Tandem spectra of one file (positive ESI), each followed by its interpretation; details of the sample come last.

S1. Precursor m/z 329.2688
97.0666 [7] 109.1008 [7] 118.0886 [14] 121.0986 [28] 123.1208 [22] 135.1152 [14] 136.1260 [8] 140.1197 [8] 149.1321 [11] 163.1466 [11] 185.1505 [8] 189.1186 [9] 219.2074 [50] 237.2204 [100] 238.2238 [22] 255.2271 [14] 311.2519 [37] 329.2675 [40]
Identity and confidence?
The ion is C19H37O4+. A better scan would help confirm this. Some main peaks are unassigned, so the spectrum may be mixed. Retention 405 s.

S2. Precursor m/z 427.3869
87.0464 [6] 101.0606 [7][C5H9O2+] 204.0802 [6] 247.2419 [4] 309.2777 [45][C20H37O2+ (loss of C5H14N2O)] 310.2781 [8] 311.2130 [5] 311.2911 [7] 324.3263 [100][C21H42NO+ (loss of C4H9NO2)] 325.3322 [38] 326.3309 [6] 333.2950 [7] 385.1776 [9] 427.3907 [36][C25H51N2O3+ (precursor)]
Annotation?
Tentatively carboxymethyl-dimethyl-[3-(octadecanoylamino)propyl]azanium, CCCCCCCCCCCCCCCCCC(=O)NCCC[N+](C)(C)CC(=O)[O-] or a related isomer (C25H50N2O3, [M+H]+). A better scan would help confirm this. Estimated probability 0.55. Retention 383 s.
Chance of each structure for C25H50N2O3 [M+H]+: carboxymethyl-dimethyl-[3-(octadecanoylamino)propyl]azanium, CCCCCCCCCCCCCCCCCC(=O)NCCC[N+](C)(C)CC(=O)[O-], p=55%; CC(C)CCCCCCCCCCCCCCC(=O)NCCC[N+](C)(C)CC(=O)[O-], p=4%; other, p=41%

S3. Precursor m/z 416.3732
297.2789 [100][C19H37O2+ (loss of C5H13NO2)] 298.2827 [14] 416.3759 [98][C24H50NO4+ (precursor)]
What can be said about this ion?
Ion formula probably C24H50NO4+. Estimated probability 0.75. Retention 376 s.
Chance of each structure for C24H50NO4 [M]+: CCCCCCCCCCCCCCCCC(=O)OCC[N+](C)(CCO)CCO (in silico), p=11%; other, p=89%

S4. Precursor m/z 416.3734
283.2631 [100][C18H35O2+ (loss of C6H15NO2)] 284.2679 [17] 297.2780 [11][C19H37O2+ (loss of C5H13NO2)] 298.2824 [5] 416.3731 [84][C24H50NO4+ (precursor)]
Identity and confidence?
Ion formula probably C24H50NO4+. Estimated probability 0.71. Retention 381 s.

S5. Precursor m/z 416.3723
132.0993 [11] 297.2794 [67][C19H37O2+ (loss of C5H13NO2)] 298.2845 [16] 309.2804 [5] 310.2854 [5] 414.3569 [34] 416.3718 [100][C24H50NO4+ (precursor)]
Identity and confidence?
Ion formula probably C24H50NO4+. A better scan would help confirm this. Estimated probability 0.77. Retention 371 s.

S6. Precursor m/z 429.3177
297.2819 [2] 309.2857 [2] 311.2935 [36][C20H39O2+ (loss of C4H6O4)] 312.2993 [6] 324.3269 [3] 325.3237 [2] 427.2084 [7] 429.3186 [100][C24H45O6+ (precursor)]
Which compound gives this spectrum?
Ion formula probably C24H45O6+. A better scan would help confirm this. Estimated probability 0.71. Retention 397 s.

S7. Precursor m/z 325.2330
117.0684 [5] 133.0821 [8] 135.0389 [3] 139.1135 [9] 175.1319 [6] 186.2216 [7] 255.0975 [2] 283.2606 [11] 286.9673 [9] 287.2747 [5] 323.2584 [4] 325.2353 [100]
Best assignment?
Ion formula probably C17H34NaO4+. A better scan would help confirm this. Retention 390 s.

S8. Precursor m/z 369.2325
106.0545 [4] 107.0705 [100][C4H11O3+] 108.0714 [14] 125.0832 [8] 127.1489 [10][C9H19+] 165.1657 [7] 187.0245 [17] 267.1979 [5] 283.2578 [5] 287.0440 [6] 289.2648 [11] 290.2759 [19] 291.9382 [5] 313.1742 [4] 349.2854 [6] 367.2701 [5] 369.2343 [5][C17H37O6S+ (precursor)]
What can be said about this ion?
C17H37O6S+; most likely C17H36O6S as [M+H]+. No structure assigned. Class: Organic sulfuric acids and derivatives. A better scan would help confirm this. Estimated probability 0.73. Retention 375 s.
Chance of each structure for C17H36O6S [M+H]+: 2-(2-tridecoxyethoxy)ethyl hydrogen sulfate, CCCCCCCCCCCCCOCCOCCOS(=O)(=O)O, p=33%; 2-(2-tridecan-2-yloxyethoxy)ethyl hydrogen sulfate, CCCCCCCCCCCC(C)OCCOCCOS(=O)(=O)O, p=9%; other, p=58%

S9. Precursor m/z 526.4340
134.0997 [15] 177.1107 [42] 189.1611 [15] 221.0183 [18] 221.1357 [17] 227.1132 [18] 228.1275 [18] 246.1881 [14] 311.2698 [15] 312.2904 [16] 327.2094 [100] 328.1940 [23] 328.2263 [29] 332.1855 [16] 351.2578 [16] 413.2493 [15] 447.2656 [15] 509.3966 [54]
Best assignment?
Ion formula probably C27H60NO8+. A better scan would help confirm this. Retention 408 s.

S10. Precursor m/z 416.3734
283.2614 [4][C18H35O2+ (loss of C6H15NO2)] 297.2787 [100][C19H37O2+ (loss of C5H13NO2)] 298.2808 [21] 416.3739 [95][C24H50NO4+ (precursor)]
What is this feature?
Ion formula probably C24H50NO4+. Estimated probability 0.75. Retention 377 s.
Chance of each structure for C24H50NO4 [M]+: CCCCCCCCCCCCCCCCC(=O)OCC[N+](C)(CCO)CCO (in silico), p=11%; other, p=89%

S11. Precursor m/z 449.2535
271.2010 [4] 351.2055 [6] 369.2978 [100][C20H42NaO4+ (loss of SO3)] 370.2996 [19] 449.2563 [16][C20H42NaO7S+ (precursor)]
Identity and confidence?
[M+Na]+ of C20H42O7S; probably 2-[2-(2-tetradecoxyethoxy)ethoxy]ethyl hydrogen sulfate, CCCCCCCCCCCCCCOCCOCCOCCOS(=O)(=O)O or a near isomer. Estimated probability 0.77. Retention 402 s.
Chance of each structure for C20H42O7S [M+Na]+: 2-[2-(2-tetradecoxyethoxy)ethoxy]ethyl hydrogen sulfate, CCCCCCCCCCCCCCOCCOCCOCCOS(=O)(=O)O, p=77%; other, p=23%

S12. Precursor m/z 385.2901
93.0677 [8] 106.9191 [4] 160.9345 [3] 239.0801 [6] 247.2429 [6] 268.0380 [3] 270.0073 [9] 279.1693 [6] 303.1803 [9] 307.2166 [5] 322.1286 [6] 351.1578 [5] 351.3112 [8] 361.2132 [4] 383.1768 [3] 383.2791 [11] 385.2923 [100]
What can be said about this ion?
Ion formula probably C20H42NaO5+. Another ion of the same compound would help confirm this. Retention 391 s.

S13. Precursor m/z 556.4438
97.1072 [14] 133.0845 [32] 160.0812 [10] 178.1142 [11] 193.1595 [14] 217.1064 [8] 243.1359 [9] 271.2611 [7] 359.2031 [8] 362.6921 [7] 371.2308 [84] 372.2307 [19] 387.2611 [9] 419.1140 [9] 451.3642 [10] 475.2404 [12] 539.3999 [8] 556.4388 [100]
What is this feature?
Ion formula probably C28H62NO9+. Retention 389 s.

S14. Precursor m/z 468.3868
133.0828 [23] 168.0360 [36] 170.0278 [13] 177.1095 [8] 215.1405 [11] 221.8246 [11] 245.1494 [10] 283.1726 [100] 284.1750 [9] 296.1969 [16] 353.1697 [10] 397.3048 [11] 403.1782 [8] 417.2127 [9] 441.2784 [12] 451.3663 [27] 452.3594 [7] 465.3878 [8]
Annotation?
Ion formula probably C24H54NO7+. Retention 390 s.

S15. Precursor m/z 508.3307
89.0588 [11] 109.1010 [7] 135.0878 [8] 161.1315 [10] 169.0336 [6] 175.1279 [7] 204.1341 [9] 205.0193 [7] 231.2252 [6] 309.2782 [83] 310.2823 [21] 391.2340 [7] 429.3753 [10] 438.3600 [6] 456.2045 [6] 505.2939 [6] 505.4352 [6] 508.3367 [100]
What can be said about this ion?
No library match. No confident formula. Fragments with one fitting formula: 109.1010 C8H13+, 89.0588 C4H9O2+. Retention 385 s.

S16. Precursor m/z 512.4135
89.0564 [8] 111.1105 [7] 117.0926 [9] 133.0900 [13] 177.1125 [41][C8H17O4+] 195.1169 [7][C15H15+] 221.1350 [10] 239.1407 [11] 250.9338 [8] 301.2733 [7] 309.2733 [8] 327.1980 [17] 407.3270 [7] 475.3655 [7] 477.4048 [8] 495.3881 [85][C26H55O8+ (loss of NH3)] 496.4070 [17] 512.4109 [100][C26H58NO8+ (precursor)]
Annotation?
Ion formula probably C26H58NO8+. Estimated probability 0.58. Retention 395 s.
Chance of each structure for C26H54O8 [M+NH4]+: Dodecylheptaglycol, CCCCCCCCCCCCOCCOCCOCCOCCOCCOCCOCCO, p=38%; other, p=62%

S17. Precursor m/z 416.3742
283.2627 [89][C18H35O2+ (loss of C6H15NO2)] 284.2664 [17] 297.2779 [22][C19H37O2+ (loss of C5H13NO2)] 298.2850 [5] 416.3730 [100][C24H50NO4+ (precursor)]
What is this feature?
Ion formula probably C24H50NO4+. Estimated probability 0.71. Retention 380 s.

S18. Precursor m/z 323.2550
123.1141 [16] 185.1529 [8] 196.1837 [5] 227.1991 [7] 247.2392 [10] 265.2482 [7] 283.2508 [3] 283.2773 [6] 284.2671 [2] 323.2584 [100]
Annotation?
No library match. Formula candidates: C18H36NaO3+ (score 0.09, explains 65%). Retention 384 s.

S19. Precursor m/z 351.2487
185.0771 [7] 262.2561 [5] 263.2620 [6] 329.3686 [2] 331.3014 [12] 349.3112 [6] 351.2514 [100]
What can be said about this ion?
The ion is C19H36NaO4+. Another ion of the same compound would help confirm this. Retention 399 s.

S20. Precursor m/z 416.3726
283.2635 [58][C18H35O2+ (loss of C6H15NO2)] 284.2678 [10] 297.2784 [23][C19H37O2+ (loss of C5H13NO2)] 298.2822 [3] 416.3724 [100][C24H50NO4+ (precursor)]
Best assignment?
Ion formula probably C24H50NO4+. Estimated probability 0.71. Retention 379 s.

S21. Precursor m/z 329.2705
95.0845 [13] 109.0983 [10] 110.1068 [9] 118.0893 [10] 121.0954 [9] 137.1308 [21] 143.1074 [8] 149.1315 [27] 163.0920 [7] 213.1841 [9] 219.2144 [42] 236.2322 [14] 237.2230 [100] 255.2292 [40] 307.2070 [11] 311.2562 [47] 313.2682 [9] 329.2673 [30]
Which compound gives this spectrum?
The ion is C19H37O4+. A better scan would help confirm this. Retention 401 s.

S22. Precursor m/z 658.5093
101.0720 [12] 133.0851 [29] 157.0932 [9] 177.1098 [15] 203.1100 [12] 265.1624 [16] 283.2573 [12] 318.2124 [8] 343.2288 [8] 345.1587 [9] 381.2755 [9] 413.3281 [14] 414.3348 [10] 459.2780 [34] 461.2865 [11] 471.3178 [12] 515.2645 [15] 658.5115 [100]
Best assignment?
Ion formula probably C33H72NO11+. A better scan would help confirm this. Retention 406 s.

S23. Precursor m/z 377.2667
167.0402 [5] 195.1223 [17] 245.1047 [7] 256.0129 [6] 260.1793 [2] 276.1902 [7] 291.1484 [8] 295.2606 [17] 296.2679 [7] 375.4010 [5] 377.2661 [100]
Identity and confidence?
The ion is C21H38NaO4+. Another ion of the same compound would help confirm this. Retention 411 s.

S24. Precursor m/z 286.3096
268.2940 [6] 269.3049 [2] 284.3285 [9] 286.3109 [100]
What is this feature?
The ion is C18H40NO+. A better scan would help confirm this. Retention 369 s.

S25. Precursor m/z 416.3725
132.1023 [6][C6H14NO2+] 297.2790 [93][C19H37O2+ (loss of C5H13NO2)] 298.2823 [12] 309.2807 [4] 414.3593 [21] 416.3721 [100][C24H50NO4+ (precursor)]
Which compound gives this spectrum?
Ion formula probably C24H50NO4+. A better scan would help confirm this. Estimated probability 0.77. Retention 372 s.

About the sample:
Source: Homo sapiens
Mass spectrometer: maXis
Study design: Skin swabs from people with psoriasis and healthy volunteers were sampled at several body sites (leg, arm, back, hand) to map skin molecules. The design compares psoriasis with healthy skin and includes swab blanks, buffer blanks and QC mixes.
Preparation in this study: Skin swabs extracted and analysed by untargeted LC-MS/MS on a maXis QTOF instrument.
Material: skin swab
Clinical group: healthy
Title: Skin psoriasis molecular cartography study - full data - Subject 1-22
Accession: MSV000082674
